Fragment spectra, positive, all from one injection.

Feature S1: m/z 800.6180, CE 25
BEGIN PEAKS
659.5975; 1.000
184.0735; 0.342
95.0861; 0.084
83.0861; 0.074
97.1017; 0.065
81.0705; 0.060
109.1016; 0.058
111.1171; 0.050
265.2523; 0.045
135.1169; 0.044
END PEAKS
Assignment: Ion formula C45H87NO8P+; adduct and structure open. Retention 12.1 min.

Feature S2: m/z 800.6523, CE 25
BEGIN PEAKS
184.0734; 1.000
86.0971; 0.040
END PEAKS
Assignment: Probably PC O-38:2, C46H90NO7P, as [M+H]+. (p = 0.89). Retention 11.7 min.
Fragment ions: 184.0734: C5H15NO4P+ | 86.0971: C5H12N+

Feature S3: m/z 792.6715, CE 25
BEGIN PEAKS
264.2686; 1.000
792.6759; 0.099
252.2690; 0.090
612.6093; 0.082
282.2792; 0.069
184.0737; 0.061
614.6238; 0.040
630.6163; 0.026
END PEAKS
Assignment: Ion formula C48H90NO7+; adduct and structure open. Retention 12.0 min.

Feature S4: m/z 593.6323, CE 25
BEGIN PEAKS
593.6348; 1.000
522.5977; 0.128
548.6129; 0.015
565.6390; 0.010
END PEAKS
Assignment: Ion formula probably C39H81N2O+. Retention 11.8 min.

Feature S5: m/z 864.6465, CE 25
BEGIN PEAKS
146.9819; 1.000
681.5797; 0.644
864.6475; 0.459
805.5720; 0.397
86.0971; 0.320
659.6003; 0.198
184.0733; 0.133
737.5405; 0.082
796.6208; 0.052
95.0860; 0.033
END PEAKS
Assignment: Ion C48H92NNaO8P+, likely [M+Na]+ of C48H92NO8P; structure open. Likely class: Glycerophospholipids. (p = 0.86). Retention 11.9 min.
Fragment ions: 864.6475: C48H92NNaO8P+ precursor | 796.6208: C44H88NNaO7P+ | 659.6003: C43H79O4+ | 146.9819: C2H5NaO4P+ | 86.0971: C5H12N+

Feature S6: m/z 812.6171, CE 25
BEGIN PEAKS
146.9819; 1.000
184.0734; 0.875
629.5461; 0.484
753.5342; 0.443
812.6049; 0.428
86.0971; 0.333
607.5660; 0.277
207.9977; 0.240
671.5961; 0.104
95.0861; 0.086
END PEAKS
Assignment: Ion formula probably C44H88NNaO8P+. (p = 0.57). Retention 11.8 min.
Fragment ions: 671.5961: C42H80NaO4+ | 607.5660: C37H76NaO4+ | 146.9819: C2H5NaO4P+ | 95.0861: C7H11+ | 86.0971: C5H12N+

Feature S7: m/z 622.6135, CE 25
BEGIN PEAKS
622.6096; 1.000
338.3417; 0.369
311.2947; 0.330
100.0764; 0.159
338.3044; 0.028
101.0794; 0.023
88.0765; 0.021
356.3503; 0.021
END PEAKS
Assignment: By mass alone: 100.0764 C5H10NO+, 88.0765 C4H10NO+. Retention 11.7 min.

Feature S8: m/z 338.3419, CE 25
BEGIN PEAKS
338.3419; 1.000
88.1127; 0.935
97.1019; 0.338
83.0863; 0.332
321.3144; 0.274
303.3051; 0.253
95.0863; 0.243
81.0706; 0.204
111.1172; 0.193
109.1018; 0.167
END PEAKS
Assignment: Ion C22H44NO+, likely [M+H]+ of C22H43NO; structure open. Likely class: Fatty Acyls. (p = 0.89). Retention 12.1 min.
Fragment ions: 338.3419: C22H44NO+ precursor | 111.1172: C8H15+ | 109.1018: C8H13+ | 97.1019: C7H13+ | 95.0863: C7H11+ | 88.1127: C5H14N+ | 83.0863: C6H11+ | 81.0706: C6H9+

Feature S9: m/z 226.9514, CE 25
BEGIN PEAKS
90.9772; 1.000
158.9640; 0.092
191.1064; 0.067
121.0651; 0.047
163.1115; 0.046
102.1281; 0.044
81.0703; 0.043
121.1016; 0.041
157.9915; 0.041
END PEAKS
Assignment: Probably not a sample metabolite as such: salt cluster ion, C3HO4F3Na3+. (p = 0.97). Retention 12.2 min.

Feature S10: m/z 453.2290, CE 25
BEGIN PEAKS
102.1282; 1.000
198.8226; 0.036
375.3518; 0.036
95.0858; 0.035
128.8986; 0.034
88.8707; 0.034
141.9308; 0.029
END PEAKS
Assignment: Formula candidates: C28H29N4O2+ (score 0.12, explains 56%). By mass alone: 102.1282 C6H16N+. Retention 12.1 min.

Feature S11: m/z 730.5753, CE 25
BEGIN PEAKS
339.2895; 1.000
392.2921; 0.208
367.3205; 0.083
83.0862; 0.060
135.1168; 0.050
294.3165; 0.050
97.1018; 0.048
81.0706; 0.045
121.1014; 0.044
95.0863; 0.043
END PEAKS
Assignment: Ion formula C41H81NO7P+; adduct and structure open. Retention 11.8 min.

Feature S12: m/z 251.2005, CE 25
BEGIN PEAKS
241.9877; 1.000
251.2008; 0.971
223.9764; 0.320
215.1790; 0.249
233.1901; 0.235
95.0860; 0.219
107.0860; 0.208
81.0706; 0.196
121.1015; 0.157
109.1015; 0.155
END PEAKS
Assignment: Ion formula C16H27O2+; adduct and structure open. Retention 11.8 min.

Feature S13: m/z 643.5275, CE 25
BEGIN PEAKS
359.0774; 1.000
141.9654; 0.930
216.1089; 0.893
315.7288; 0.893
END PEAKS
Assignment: Ion formula probably C39H72NaO5+. A better scan would help confirm this. Retention 12.0 min.

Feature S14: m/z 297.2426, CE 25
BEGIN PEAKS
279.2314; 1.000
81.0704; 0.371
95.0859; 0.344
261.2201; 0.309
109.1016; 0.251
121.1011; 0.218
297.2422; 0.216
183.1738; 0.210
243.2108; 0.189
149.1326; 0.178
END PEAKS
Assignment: Ion formula C18H33O3+; adduct and structure open. (p = 1.00). Retention 12.1 min.
Fragment ions: 297.2422: C18H33O3+ precursor | 149.1326: C11H17+ | 121.1011: C9H13+ | 109.1016: C8H13+ | 95.0859: C7H11+ | 81.0704: C6H9+

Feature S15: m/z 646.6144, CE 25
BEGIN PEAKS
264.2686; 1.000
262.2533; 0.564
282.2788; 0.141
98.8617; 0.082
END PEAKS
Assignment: Ion formula C42H80NO3+; adduct and structure open. Retention 12.2 min.

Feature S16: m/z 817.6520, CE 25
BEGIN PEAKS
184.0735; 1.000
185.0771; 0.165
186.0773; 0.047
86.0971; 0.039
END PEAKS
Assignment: Lipid PC 38:1 (C46H90NO8P, [M+H]+); chains and positions are not fixed. The selected precursor is its M+1 isotope peak. (p = 0.93). Retention 12.2 min.

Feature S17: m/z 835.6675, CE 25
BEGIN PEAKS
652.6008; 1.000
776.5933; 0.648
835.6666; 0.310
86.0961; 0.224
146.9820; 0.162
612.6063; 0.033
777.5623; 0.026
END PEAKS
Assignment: Ion formula C47H93N2NaO6P+; adduct and structure open. Retention 11.8 min.

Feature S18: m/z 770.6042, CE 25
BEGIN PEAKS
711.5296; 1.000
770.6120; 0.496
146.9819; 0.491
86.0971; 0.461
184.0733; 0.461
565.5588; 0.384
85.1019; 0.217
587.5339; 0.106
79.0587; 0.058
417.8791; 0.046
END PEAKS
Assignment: Ion formula C42H86NNaO7P+; adduct and structure open. Likely class: Glycerophospholipids. This ion alone may not settle the call. (p = 0.98). Retention 11.7 min.
Fragment ions: 770.6120: C42H86NNaO7P+ precursor | 565.5588: C37H73O3+ | 146.9819: C2H5NaO4P+ | 86.0971: C5H12N+ | 85.1019: C6H13+

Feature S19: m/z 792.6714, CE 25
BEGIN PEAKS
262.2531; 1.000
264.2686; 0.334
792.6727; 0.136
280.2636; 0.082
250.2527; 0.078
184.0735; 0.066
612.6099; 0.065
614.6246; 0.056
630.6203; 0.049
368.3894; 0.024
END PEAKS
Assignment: Ion formula C48H90NO7+; adduct and structure open. Retention 12.1 min.

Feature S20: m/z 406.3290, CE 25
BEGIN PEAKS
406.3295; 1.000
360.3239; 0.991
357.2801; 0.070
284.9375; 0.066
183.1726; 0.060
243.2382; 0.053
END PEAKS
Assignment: Ion formula C23H45NNaO3+; adduct and structure open. Retention 11.7 min.

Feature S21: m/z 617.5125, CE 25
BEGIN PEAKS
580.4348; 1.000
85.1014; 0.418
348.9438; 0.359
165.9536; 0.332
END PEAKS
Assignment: Ion formula C37H70NaO5+; adduct and structure open. A better scan would help confirm this. Retention 11.9 min.

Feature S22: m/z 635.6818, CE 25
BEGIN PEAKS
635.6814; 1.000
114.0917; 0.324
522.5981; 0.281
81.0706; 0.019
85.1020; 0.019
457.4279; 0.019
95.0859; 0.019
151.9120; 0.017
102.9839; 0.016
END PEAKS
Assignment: By mass alone: 114.0917 C6H12NO+, 95.0859 C7H11+, 85.1020 C6H13+, 81.0706 C6H9+. Retention 12.0 min.

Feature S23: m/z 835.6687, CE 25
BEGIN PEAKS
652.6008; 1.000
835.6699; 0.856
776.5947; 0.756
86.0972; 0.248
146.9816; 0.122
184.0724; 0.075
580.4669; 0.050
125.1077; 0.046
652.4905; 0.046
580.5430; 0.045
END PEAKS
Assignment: Ion formula C47H93N2NaO6P+; adduct and structure open. Likely class: Sphingolipids. (p = 1.00). Retention 12.0 min.
Fragment ions: 835.6699: C47H93N2NaO6P+ precursor | 776.5947: C44H84NNaO6P+ | 125.1077: C7H13N2+ | 86.0972: C5H12N+

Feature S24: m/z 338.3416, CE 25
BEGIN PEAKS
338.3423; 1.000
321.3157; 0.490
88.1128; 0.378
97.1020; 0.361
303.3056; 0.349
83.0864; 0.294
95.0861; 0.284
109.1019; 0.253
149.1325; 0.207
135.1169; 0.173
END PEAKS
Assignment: Ion formula C22H44NO+; adduct and structure open. Likely class: Fatty Acyls. (p = 1.00). Retention 12.0 min.
Fragment ions: 338.3423: C22H44NO+ precursor | 303.3056: C22H39+ | 149.1325: C11H17+ | 135.1169: C10H15+ | 109.1019: C8H13+ | 97.1020: C7H13+ | 95.0861: C7H11+ | 88.1128: C5H14N+ | 83.0864: C6H11+

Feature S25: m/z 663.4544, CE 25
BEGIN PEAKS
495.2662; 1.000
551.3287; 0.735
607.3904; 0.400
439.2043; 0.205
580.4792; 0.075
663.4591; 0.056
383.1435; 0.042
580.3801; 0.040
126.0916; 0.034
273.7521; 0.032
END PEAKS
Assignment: Likely Tris(2,4-di-tert-butylphenyl)phosphate, CC(C)(C)c1ccc(OP(=O)(Oc2ccc(C(C)(C)C)cc2C(C)(C)C)Oc2ccc(C(C)(C)C)cc2C(C)(C)C)c(C(C)(C)C)c1 (C42H63O4P, [M+H]+). Retention 11.9 min.

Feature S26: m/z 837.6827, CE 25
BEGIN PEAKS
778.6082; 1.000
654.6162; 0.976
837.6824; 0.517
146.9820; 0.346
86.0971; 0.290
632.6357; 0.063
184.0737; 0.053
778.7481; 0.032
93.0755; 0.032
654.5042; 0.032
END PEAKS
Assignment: Ion formula C47H95N2NaO6P+; adduct and structure open. Retention 12.2 min.

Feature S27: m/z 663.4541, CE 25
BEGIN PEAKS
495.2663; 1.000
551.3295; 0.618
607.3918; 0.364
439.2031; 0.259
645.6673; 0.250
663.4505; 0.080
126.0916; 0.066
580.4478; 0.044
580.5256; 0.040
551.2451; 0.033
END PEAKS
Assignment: Likely Tris(2,4-di-tert-butylphenyl)phosphate, CC(C)(C)c1ccc(OP(=O)(Oc2ccc(C(C)(C)C)cc2C(C)(C)C)Oc2ccc(C(C)(C)C)cc2C(C)(C)C)c(C(C)(C)C)c1 (C42H63O4P, [M+H]+). Retention 11.8 min.

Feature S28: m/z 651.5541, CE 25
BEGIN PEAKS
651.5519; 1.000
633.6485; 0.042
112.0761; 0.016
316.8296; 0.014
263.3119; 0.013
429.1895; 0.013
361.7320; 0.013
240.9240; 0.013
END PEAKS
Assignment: Reads as inorganic or metal-containing ion. (p = 0.65). Retention 11.7 min.

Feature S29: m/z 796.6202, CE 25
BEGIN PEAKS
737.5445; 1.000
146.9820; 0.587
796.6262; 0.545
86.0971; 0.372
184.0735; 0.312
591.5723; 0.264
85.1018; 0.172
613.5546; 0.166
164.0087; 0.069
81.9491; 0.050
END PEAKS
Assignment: Ion formula probably C44H88NNaO7P+. Likely class: Glycerophospholipids. (p = 0.76). Retention 11.8 min.
Fragment ions: 796.6262: C44H88NNaO7P+ precursor | 613.5546: C39H74NaO3+ | 164.0087: C2H8NNaO4P+ | 146.9820: C2H5NaO4P+ | 86.0971: C5H12N+ | 85.1018: C6H13+

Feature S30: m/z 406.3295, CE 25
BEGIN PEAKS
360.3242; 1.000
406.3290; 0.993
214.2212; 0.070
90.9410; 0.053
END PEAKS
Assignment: Ion formula probably C23H45NNaO3+. Retention 11.9 min.

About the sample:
Species: Homo sapiens
MS platform: Thermo Q Exactive Orbitrap
Strain: RCC4
Extract: methanol-chloroform lipid extraction
Genotype: STBD1 knockdown (shSTBD1)
Material: renal cancer cells
Method: positive ion mode
Medium: DMEM with 10% fetal bovine serum
Title: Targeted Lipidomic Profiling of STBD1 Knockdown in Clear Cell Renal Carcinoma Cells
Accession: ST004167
